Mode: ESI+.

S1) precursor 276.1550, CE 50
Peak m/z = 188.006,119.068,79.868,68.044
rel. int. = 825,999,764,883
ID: The ion is C11H22N3O5+. This scan alone may not settle the call. Some main peaks are unassigned, so the spectrum may be mixed. Eluted at 395 s.

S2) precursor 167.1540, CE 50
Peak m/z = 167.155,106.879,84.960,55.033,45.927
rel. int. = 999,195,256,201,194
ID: Tentative composition C10H19N2+. This scan alone may not settle the call. Eluted at 396 s.

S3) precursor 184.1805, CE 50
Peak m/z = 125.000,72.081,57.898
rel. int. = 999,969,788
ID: The ion is C10H22N3+. This scan alone may not settle the call. The spectrum may be mixed. Eluted at 396 s.

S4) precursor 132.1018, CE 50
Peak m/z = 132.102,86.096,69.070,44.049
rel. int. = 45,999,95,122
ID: [M+H]+ of C6H13NO2; probably Leucine, CC(C)CC(N)C(=O)O or a near isomer. Class: Carboxylic acids and derivatives. Confidence 0.82. Eluted at 397 s.
Peak formulas, by exact mass: m/z 44.049 C2H6N+ | m/z 69.070 C5H9+ | m/z 86.096 C5H12N+ | m/z 132.102 precursor
Structure candidates for C6H13NO2 [M+H]+, most likely first: Leucine, CC(C)CC(N)C(=O)O, p=0.82 | something else, p=0.18

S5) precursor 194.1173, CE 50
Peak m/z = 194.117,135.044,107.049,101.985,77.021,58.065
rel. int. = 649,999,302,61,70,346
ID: Mass differences fit C3H9N to 135.044. Small ions: 107.049 C7H7O+, 58.065 C3H8N+. Eluted at 397 s.

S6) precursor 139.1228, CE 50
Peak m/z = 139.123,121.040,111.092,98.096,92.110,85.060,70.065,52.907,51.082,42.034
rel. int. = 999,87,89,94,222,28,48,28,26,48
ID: The ion is C8H15N2+. Eluted at 397 s.

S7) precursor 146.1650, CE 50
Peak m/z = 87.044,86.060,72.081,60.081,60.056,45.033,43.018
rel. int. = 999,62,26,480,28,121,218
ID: The ion is C7H20N3+. The spectrum may be mixed. Eluted at 397 s.

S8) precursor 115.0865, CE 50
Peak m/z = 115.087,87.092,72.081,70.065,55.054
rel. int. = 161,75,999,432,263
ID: Ion C5H11N2O+, likely [M+H]+ of C5H10N2O; structure open. Confidence 0.90. The spectrum may be mixed. Eluted at 397 s.
Peak formulas, by exact mass: m/z 55.054 C4H7+ | m/z 70.065 C4H8N+ | m/z 72.081 C4H10N+ | m/z 87.092 C4H11N2+ | m/z 115.087 precursor

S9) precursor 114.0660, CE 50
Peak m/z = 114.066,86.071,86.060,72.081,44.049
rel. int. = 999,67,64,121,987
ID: Likely Creatinine, CN1CC(=O)NC1=N (C4H7N3O, [M+H]+). Class: Carboxylic acids and derivatives. Confidence 0.87. Eluted at 398 s.
Peak formulas, by exact mass: m/z 44.049 C2H6N+ | m/z 86.071 C3H8N3+ | m/z 114.066 precursor
Structure candidates for C4H7N3O [M+H]+, most likely first: Creatinine, CN1CC(=O)NC1=N, p=0.87 | something else, p=0.13

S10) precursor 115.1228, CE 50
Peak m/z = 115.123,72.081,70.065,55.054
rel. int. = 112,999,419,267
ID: Ion C6H15N2+, likely [M+H]+ of C6H14N2; structure open. Confidence 0.74. Eluted at 398 s.
Peak formulas, by exact mass: m/z 55.054 C4H7+ | m/z 70.065 C4H8N+ | m/z 72.081 C4H10N+ | m/z 115.123 precursor
Structure candidates for C6H14N2 [M+H]+, most likely first: 2,4,5-trimethylimidazolidine, CC1NC(C)C(C)N1, p=0.05 | 2-methyl-1,3-diazepane, CC1NCCCCN1, p=0.04 | N'-ethenylbutane-1,4-diamine, C=CNCCCCN, p=0.04 | 2-(aziridin-1-yl)-2-methylpropan-1-amine, CC(C)(CN)N1CC1, p=0.03 | something else, p=0.84

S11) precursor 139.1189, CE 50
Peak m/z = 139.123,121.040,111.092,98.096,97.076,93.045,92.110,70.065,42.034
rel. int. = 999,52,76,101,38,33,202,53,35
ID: Unknown. The spectrum may be mixed. Eluted at 398 s.

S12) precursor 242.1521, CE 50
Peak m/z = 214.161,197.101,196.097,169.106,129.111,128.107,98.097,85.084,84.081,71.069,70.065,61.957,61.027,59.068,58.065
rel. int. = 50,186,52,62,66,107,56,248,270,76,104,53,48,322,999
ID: Small ions: 128.107 C7H14NO+, 98.097 C6H12N+, 84.081 C5H10N+, 70.065 C4H8N+, 58.065 C3H8N+. Commonly read as 84.081 (lysine or pipecolate immonium), though other structures fit. The spectrum may be mixed. Eluted at 398 s.

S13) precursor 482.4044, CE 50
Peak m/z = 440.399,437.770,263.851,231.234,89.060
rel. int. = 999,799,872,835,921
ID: Tentative composition C25H56NO7+. This scan alone may not settle the call. Some main peaks are unassigned, so the spectrum may be mixed. Eluted at 398 s.

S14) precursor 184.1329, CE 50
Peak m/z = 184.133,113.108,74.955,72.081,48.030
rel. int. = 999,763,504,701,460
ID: Ion C10H18NO2+, likely [M+H]+ of C10H17NO2; structure open. Some main peaks are unassigned, so the spectrum may be mixed. The spectrum may be mixed. Eluted at 398 s.

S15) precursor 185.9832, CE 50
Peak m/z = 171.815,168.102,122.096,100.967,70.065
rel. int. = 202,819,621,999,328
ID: Likely inorganic or metal-containing ion. This scan alone may not settle the call. Confidence 0.78. The spectrum may be mixed. Eluted at 399 s.

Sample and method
MS platform: Thermo Orbitrap Exploris 240
Sample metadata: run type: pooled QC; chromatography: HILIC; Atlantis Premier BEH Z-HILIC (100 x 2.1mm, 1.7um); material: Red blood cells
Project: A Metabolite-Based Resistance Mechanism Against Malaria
